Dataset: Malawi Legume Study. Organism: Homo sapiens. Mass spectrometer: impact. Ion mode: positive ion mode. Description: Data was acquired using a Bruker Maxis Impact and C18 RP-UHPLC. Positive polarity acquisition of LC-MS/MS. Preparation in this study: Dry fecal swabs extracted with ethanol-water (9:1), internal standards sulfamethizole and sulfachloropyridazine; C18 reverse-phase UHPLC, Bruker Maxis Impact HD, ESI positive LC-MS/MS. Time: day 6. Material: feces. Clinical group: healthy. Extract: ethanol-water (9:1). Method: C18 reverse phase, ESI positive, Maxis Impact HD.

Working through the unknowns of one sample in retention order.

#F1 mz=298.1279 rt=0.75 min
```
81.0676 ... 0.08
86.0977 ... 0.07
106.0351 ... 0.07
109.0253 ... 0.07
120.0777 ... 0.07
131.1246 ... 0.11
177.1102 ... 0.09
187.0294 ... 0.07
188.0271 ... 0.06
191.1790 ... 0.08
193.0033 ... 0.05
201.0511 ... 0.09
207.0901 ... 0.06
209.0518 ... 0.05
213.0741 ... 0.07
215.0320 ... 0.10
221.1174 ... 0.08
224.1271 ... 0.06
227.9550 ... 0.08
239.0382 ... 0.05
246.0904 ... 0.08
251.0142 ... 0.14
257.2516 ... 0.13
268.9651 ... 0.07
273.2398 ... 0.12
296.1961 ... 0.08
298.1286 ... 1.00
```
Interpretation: Best ion formula, uncertain: C14H20NO6+. A better scan would help confirm this.

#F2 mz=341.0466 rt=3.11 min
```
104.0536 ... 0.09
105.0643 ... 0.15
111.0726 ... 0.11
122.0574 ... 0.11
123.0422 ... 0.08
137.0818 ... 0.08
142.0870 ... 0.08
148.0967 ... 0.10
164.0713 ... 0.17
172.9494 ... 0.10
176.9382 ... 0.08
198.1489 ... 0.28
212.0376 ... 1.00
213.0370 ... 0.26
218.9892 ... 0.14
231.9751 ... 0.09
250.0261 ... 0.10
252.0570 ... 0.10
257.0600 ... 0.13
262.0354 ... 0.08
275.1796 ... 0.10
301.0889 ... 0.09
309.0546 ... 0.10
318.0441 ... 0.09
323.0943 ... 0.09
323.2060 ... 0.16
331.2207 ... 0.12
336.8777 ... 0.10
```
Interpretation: No confident match or formula.

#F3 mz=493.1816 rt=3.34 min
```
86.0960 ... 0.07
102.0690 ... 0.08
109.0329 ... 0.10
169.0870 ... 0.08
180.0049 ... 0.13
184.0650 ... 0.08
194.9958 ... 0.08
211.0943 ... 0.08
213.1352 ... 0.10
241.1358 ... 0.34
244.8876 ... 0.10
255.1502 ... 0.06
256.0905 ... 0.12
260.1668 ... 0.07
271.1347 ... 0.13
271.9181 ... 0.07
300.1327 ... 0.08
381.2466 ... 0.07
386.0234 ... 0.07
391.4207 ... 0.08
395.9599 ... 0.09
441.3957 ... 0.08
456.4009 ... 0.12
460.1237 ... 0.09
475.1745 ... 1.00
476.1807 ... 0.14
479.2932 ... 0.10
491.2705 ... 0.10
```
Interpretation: Tentative formulas, best first: C23H28F2N4O4P+, score 0.16. Low-mass fragments fit 86.0960 C5H12N+.

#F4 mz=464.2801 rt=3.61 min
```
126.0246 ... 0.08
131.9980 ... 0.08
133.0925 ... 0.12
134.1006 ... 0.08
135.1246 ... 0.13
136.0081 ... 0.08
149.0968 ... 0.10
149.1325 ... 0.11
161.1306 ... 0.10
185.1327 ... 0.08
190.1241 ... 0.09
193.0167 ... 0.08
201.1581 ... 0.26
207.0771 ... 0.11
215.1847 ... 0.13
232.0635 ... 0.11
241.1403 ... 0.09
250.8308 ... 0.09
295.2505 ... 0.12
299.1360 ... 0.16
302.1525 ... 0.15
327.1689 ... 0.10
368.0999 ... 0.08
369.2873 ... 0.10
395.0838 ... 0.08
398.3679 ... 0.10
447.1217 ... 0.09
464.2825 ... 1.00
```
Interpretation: Best ion formula, uncertain: C26H42NO4S+. A better scan would help confirm this.

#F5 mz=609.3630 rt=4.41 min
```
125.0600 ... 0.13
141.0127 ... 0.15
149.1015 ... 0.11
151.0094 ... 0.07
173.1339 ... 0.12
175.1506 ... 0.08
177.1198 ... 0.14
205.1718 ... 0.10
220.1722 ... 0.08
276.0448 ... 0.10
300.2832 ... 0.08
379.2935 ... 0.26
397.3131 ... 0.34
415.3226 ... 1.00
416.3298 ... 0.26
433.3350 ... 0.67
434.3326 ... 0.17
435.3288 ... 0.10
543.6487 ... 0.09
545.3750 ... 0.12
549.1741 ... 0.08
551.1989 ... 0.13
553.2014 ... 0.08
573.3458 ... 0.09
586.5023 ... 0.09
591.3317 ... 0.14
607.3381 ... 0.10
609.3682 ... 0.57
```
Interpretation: Main product ions: 433.3350 C27H45O4+, 415.3226 C27H43O3+. Best ion formula, uncertain: C33H53O10+. Likely class: Steroids and steroid derivatives. Estimated probability 0.80.

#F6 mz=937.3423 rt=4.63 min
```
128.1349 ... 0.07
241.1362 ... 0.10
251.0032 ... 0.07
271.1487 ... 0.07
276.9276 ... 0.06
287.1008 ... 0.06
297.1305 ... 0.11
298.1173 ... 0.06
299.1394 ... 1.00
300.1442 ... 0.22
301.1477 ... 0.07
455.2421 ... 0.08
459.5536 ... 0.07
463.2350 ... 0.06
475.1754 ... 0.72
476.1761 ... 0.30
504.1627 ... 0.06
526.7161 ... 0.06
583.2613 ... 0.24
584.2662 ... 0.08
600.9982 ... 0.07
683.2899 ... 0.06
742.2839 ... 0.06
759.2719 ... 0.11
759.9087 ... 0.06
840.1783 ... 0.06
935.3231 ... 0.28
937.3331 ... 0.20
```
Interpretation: Best ion formula, uncertain: C45H53N4O18+. Likely class: Tetrapyrroles and derivatives. A better scan would help confirm this. Estimated probability 0.72.
Structure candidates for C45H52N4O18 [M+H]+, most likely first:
Bilirubin diglucuronide, C=CC1=C(C)C(=Cc2[nH]c(Cc3[nH]c(C=C4NC(=O)C(C)=C4C=C)c(C)c3CCC(=O)OC3OC(C(=O)O)C(O)C(O)C3O)c(CCC(=O)OC3OC(C(=O)O)C(O)C(O)C3O)c2C)NC1=O 21%
something else 79%

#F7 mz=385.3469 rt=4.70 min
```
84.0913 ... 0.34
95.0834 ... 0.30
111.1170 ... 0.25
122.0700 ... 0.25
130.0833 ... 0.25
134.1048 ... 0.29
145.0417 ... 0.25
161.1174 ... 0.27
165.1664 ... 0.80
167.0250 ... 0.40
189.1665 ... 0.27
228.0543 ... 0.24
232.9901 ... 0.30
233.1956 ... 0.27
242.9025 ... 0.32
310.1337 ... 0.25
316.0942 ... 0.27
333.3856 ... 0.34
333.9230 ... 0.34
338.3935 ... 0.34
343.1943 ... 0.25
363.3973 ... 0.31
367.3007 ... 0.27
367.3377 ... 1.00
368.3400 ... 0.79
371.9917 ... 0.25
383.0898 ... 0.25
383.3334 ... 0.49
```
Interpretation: Fragments: 367.3377 C27H43+, 111.1170 C8H15+. Best ion formula, uncertain: C27H45O+. Much of the strong signal is not assigned to this ion.

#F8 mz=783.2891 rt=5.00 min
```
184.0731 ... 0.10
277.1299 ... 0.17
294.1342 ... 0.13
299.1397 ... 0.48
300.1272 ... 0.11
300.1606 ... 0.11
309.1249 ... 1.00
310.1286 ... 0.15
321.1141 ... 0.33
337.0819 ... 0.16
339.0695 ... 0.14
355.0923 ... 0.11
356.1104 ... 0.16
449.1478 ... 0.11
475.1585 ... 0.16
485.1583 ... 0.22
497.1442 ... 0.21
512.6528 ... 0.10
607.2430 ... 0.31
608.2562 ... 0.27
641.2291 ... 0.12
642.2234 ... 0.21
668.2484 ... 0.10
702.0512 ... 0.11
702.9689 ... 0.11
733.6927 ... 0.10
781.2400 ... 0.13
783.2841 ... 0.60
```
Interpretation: Best ion formula, uncertain: C39H44N4NaO12+. A better scan would help confirm this. Estimated probability 0.71.
Structure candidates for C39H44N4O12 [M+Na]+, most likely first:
Bilirubin glucuronide, C=CC1=C(C)C(=Cc2[nH]c(Cc3[nH]c(C=C4NC(=O)C(C)=C4C=C)c(C)c3CCC(=O)O)c(CCC(=O)OC3OC(C(=O)O)C(O)C(O)C3O)c2C)NC1=O 9%
mono(glucosyluronic acid)bilirubin, C=CC1=C(C)C(=Cc2[nH]c(Cc3[nH]c(C=C4NC(=O)C(C)=C4C=C)c(C)c3CCC(=O)OC3OC(C(=O)O)C(O)C(O)C3O)c(CCC(=O)O)c2C)NC1=O 9%
C=CC1=C(C)C(=Cc2[nH]c(Cc3[nH]c(C=C4NC(=O)C(C)=C4C=C)c(C)c3CCC(=O)O)c(CCC(=O)OC3C(O)OC(C(=O)O)C(O)C3O)c2C)NC1=O 5%
something else 77%

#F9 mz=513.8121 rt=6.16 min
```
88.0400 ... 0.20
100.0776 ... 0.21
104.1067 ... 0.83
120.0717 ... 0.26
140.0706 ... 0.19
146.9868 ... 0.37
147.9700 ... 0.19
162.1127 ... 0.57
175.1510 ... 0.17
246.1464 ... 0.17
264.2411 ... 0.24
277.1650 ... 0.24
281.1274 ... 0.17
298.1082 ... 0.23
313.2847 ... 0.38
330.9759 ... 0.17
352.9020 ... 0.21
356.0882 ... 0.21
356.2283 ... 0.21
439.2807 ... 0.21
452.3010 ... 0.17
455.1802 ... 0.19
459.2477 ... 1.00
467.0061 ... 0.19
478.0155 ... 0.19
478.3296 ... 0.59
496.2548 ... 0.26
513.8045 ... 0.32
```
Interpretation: Low-mass fragments fit 104.1067 C5H14NO+, 88.0400 C3H6NO2+. Commonly read as 104.1067 (choline), though other structures fit.

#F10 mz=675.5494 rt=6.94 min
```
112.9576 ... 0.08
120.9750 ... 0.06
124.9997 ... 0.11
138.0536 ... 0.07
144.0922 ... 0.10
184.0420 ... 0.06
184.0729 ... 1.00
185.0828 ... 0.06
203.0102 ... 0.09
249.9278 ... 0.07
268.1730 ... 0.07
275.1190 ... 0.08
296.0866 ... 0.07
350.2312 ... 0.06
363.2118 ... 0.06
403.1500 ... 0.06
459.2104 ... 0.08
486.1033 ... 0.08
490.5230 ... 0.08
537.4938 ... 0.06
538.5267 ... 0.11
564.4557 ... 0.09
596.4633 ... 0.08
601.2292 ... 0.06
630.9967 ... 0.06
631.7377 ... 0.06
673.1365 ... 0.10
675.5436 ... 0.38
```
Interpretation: Likely formula C37H75N2O6P ([M+H]+, ion C37H76N2O6P+). A better scan would help confirm this. Estimated probability 0.85.

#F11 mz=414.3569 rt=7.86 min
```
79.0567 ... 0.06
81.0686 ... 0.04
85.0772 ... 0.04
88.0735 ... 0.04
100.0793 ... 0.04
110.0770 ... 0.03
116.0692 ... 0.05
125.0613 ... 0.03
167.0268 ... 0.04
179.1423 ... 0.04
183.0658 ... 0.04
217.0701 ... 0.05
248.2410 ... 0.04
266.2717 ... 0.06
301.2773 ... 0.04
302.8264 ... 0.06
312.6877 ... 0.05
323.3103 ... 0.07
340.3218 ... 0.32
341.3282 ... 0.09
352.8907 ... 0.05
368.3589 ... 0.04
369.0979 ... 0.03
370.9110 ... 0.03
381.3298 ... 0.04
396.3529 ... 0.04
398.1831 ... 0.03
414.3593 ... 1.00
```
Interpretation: Fragment formulas: 340.3218 C21H42NO2+, 179.1423 C12H19O+, 81.0686 C6H9+. Best ion formula, uncertain: C24H48NO4+.
